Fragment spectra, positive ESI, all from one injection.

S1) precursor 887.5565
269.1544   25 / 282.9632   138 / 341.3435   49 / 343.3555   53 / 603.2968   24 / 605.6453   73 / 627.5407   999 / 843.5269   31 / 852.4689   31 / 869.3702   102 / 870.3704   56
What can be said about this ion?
C45H85NaO13P+; most likely C45H85O13P as [M+Na]+. No structure assigned. A better scan would help confirm this. (p = 0.93). RT 10.5 min.
Peak formulas, by exact mass: 343.3555 C22H47O2+

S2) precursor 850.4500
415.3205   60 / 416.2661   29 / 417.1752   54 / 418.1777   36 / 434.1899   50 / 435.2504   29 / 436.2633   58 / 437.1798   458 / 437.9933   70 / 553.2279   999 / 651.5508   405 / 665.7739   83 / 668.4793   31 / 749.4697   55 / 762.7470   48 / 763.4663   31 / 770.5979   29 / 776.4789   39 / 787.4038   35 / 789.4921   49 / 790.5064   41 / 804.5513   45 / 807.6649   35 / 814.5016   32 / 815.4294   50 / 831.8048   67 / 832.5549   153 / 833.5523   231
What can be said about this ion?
Tentatively josamycin, COC1C(OC(C)=O)CC(=O)OC(C)CC=CC=CC(O)C(C)CC(CC=O)C1OC1OC(C)C(OC2CC(C)(O)C(OC(=O)CC(C)C)C(C)O2)C(N(C)C)C1O (C42H69NO15, [M+Na]+). (p = 0.56). RT 10.6 min.
Peak formulas, by exact mass: 436.2633 C22H39NNaO6+ | 437.1798 C25H27NO6+•
Possible structures for C42H69NO15 [M+Na]+ (probability): josamycin, COC1C(OC(C)=O)CC(=O)OC(C)CC=CC=CC(O)C(C)CC(CC=O)C1OC1OC(C)C(OC2CC(C)(O)C(OC(=O)CC(C)C)C(C)O2)C(N(C)C)C1O (56%) | something else (44%)

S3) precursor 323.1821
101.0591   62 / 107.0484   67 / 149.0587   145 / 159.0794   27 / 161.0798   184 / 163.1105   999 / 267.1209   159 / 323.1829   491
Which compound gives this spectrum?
Best ion formula, uncertain: C18H27O5+. (p = 0.60). RT 10.6 min.
Peak formulas, by exact mass: 101.0591 C5H9O2+ | 107.0484 C7H7O+ | 149.0587 C9H9O2+ (C9H18O3 lost) | 161.0798 C7H13O4+ (C11H14O lost) | 163.1105 C11H15O+ (C7H12O4 lost) | 267.1209 C14H19O5+ (C4H8 lost) | 323.1829 C18H27O5+ (precursor)
Possible structures for C18H26O5 [M+H]+ (probability): CC(C)(C)c1cc(CCC(=O)OCC2(CO)COC2)ccc1O (in silico) (14%) | something else (86%)

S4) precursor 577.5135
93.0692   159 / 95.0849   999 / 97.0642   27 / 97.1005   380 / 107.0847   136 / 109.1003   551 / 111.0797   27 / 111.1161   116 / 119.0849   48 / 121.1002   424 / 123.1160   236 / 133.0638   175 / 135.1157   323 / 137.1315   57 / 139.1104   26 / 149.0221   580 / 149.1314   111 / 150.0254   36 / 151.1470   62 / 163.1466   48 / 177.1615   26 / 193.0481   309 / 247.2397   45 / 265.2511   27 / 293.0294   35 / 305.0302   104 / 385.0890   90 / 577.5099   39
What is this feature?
C37H69O4+; most likely C37H70O5 as [M+H-H2O]+. No structure assigned. (p = 0.90). RT 10.8 min.
Peak formulas, by exact mass: 93.0692 C7H9+ | 95.0849 C7H11+ | 97.1005 C7H13+ | 107.0847 C8H11+ | 109.1003 C8H13+ | 111.1161 C8H15+ | 119.0849 C9H11+ | 121.1002 C9H13+ | 123.1160 C9H15+ | 133.0638 C9H9O+ | 135.1157 C10H15+ | 137.1315 C10H17+ | 149.1314 C11H17+ | 151.1470 C11H19+ | 163.1466 C12H19+ | 247.2397 C18H31+ | 577.5099 C37H69O4+ (precursor)

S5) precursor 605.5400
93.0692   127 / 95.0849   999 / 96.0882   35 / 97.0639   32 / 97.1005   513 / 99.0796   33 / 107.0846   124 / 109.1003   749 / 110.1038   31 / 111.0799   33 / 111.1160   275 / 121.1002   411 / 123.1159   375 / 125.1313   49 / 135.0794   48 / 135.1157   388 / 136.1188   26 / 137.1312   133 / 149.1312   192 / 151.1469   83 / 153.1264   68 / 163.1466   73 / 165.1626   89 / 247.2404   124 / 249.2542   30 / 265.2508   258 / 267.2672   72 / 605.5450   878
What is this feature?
Small ions: 165.1626 C12H21+, 163.1466 C12H19+, 153.1264 C10H17O+, 151.1469 C11H19+, 149.1312 C11H17+, 137.1312 C10H17+, 135.1157 C10H15+, 123.1159 C9H15+, 121.1002 C9H13+, 111.1160 C8H15+, 109.1003 C8H13+, 107.0846 C8H11+, 97.1005 C7H13+, 95.0849 C7H11+, 93.0692 C7H9+. Candidate ion formulas, none certain: C34H73N2O6+, score 0.18. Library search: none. RT 10.9 min.

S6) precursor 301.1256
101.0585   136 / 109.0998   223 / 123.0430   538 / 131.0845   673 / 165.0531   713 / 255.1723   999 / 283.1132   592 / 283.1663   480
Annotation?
Small ions: 131.0845 C10H11+, 123.0430 C7H7O2+, 109.0998 C8H13+. No formula scored well. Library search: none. RT 11.0 min.

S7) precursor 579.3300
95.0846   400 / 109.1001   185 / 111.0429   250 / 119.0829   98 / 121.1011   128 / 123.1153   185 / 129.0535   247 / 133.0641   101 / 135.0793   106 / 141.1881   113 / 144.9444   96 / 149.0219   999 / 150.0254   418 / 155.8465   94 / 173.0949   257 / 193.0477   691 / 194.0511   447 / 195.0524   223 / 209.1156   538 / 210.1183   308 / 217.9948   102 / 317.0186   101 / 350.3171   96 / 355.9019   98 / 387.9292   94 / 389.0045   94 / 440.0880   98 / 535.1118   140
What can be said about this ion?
Small ions: 135.0793 C9H11O+, 129.0535 C6H9O3+, 123.1153 C9H15+, 111.0429 C6H7O2+, 109.1001 C8H13+, 95.0846 C7H11+. No formula scored well. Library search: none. RT 11.0 min.

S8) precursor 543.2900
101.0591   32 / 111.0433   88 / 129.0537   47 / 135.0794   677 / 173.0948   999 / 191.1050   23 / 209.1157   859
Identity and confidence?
Best ion formula, uncertain: C31H43O8+. (p = 0.70). RT 11.0 min.
Peak formulas, by exact mass: 111.0433 C6H7O2+ | 129.0537 C6H9O3+ | 135.0794 C9H11O+ | 173.0948 C12H13O+ | 209.1157 C12H17O3+

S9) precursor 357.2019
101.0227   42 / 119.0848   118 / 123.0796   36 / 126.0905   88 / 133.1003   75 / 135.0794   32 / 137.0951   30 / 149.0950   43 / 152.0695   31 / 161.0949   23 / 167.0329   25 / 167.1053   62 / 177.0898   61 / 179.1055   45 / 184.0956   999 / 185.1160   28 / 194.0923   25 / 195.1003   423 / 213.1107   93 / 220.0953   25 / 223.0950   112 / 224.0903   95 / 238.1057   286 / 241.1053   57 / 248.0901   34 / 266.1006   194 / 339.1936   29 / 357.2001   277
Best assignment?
Small ions: 133.1003 C10H13+, 126.0905 C7H12NO+, 119.0848 C9H11+. No formula scored well. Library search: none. RT 11.0 min.

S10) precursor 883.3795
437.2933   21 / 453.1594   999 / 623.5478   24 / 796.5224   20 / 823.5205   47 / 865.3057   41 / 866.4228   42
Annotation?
Best ion formula, uncertain: C48H49F2N10O5+. A better scan would help confirm this. (p = 0.69). RT 11.2 min.
Possible structures for C48H48F2N10O5 [M+H]+ (probability): Orforglipron, Cc1cc(-n2nc3c(c2-n2ccn(-c4ccc5c(cnn5C)c4F)c2=O)C(C)N(C(=O)c2cc4cc(C5CCOC(C)(C)C5)ccc4n2C2(c4noc(=O)[nH]4)CC2C)CC3)cc(C)c1F (14%) | something else (86%)

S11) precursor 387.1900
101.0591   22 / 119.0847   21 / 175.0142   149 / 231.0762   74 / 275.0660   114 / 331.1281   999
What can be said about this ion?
Losses from the precursor: C4H8 to 331.1281. Candidate ion formulas, none certain: C19H32O6P+, score 0.58; C24H28NaO3+, score 0.08. Under C19H32O6P+: fragment formulas: 331.1281 C15H24O6P+, 275.0660 C11H16O6P+, 231.0762 C10H16O4P+, 175.0142 C6H8O4P+. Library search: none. RT 11.3 min.

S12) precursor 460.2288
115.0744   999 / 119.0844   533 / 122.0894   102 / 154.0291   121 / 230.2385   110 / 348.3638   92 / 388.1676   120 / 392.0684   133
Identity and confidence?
Best ion formula, uncertain: C25H34NO7+. (p = 0.59). RT 11.3 min.
Peak formulas, by exact mass: 115.0744 C6H11O2+ | 119.0844 C9H11+

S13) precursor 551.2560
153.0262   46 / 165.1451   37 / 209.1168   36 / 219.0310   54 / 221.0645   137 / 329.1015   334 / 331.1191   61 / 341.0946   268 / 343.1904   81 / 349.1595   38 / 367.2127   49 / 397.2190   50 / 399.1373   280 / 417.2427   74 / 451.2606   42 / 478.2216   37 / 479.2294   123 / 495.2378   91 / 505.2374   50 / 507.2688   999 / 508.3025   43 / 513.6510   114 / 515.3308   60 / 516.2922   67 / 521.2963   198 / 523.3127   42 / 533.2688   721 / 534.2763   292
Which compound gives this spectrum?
Best ion formula, uncertain: C30H40NaO8+. A better scan would help confirm this. RT 11.3 min.

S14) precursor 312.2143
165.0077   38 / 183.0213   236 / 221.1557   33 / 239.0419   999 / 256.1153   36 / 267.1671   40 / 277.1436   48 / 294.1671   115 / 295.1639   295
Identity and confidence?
The ion is C17H30NO4+. A better scan would help confirm this. Much of the strong signal is not assigned to this ion. RT 11.3 min.

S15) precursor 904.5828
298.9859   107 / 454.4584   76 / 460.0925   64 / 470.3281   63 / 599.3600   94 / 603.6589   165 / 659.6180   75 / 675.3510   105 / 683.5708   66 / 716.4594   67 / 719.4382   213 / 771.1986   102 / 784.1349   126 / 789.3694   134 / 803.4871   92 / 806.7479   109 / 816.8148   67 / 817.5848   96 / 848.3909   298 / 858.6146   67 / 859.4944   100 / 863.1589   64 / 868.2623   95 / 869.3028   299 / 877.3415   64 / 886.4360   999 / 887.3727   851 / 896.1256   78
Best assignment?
Best ion formula, uncertain: C47H87NO13P+. Much of the strong signal is not assigned to this ion. RT 11.3 min.

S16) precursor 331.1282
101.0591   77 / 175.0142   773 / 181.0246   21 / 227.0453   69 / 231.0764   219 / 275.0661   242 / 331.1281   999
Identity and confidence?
Best ion formula, uncertain: C15H24O6P+. (p = 0.50). RT 11.3 min.
Peak formulas, by exact mass: 101.0591 C5H9O2+ | 175.0142 C6H8O4P+ (C9H16O2 lost) | 227.0453 C10H12O4P+ (C5H12O2 lost) | 231.0764 C10H16O4P+ (C5H8O2 lost) | 275.0661 C11H16O6P+ (C4H8 lost) | 331.1281 C15H24O6P+ (precursor)
Possible structures for C15H23O6P [M+H]+ (probability): CCCCOP(=O)(OCC1(CO)COC1)Oc1ccccc1 (in silico) (15%) | something else (85%)

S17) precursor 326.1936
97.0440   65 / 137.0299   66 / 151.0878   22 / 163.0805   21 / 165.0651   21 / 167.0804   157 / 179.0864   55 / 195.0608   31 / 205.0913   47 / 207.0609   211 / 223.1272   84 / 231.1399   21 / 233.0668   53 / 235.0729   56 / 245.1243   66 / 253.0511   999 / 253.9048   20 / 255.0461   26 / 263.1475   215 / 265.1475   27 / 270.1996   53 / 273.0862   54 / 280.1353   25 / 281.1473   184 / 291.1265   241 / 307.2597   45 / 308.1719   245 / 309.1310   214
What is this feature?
The ion is C17H28NO5+. A better scan would help confirm this. Much of the strong signal is not assigned to this ion. RT 11.4 min.

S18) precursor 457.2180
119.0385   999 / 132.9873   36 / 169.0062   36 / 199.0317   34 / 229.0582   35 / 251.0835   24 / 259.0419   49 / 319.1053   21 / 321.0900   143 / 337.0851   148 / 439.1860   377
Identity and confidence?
Best ion formula, uncertain: C26H33O7+. Another ion of the same compound would help confirm this. Much of the strong signal is not assigned to this ion. RT 11.4 min.

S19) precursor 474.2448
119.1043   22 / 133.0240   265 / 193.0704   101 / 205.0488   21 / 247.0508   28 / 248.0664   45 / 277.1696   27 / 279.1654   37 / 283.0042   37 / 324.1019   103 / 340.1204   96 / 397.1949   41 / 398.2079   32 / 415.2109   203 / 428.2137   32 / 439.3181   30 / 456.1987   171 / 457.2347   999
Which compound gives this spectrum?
Best ion formula, uncertain: C26H36NO7+. A better scan would help confirm this. Much of the strong signal is not assigned to this ion. RT 11.5 min.

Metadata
Source: Homo sapiens
Acquired on: LTQ Orbitrap Velos
Preparation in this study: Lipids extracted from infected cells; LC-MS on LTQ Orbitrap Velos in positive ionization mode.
Dose: MOI 5
Treatment: icSARS-CoV delta ORF6 mutant infection
Material: cells
Time: 0 h post-infection
Strain: 2B4
Method: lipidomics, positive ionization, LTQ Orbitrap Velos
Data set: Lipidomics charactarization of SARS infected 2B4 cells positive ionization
Tags: proteomics
MassIVE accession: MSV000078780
